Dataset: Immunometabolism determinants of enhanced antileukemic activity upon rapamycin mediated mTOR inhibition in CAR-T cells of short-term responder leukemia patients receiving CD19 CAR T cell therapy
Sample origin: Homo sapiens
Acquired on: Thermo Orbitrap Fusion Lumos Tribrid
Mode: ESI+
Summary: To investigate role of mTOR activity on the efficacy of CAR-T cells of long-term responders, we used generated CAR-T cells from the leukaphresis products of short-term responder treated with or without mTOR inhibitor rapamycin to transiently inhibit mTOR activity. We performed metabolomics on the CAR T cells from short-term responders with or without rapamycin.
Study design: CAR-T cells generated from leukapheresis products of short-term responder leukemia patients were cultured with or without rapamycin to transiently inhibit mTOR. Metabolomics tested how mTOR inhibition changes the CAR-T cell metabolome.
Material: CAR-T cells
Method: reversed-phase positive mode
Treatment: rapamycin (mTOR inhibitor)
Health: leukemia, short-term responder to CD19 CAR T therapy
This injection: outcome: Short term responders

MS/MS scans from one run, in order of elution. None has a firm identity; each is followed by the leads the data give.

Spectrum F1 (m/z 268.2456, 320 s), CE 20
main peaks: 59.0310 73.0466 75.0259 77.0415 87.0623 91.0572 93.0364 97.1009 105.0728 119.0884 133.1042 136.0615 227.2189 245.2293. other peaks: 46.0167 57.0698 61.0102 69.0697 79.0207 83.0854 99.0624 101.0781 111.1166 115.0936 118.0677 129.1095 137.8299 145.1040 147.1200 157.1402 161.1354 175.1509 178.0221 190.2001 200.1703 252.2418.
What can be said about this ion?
Fragments with one fitting formula: 57.0698 C4H9+.

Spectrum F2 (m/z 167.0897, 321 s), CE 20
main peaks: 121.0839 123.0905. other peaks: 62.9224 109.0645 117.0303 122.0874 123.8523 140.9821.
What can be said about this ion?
Composition C9H12NO2+; not identified further. The selected precursor is its M+1 isotope peak.

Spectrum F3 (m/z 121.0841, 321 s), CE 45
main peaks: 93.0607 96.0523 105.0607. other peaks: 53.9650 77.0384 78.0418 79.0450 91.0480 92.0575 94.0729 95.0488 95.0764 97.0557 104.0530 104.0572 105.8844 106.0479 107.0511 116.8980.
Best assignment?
Composition C8H10N+; not identified further. The selected precursor is its M+1 isotope peak.
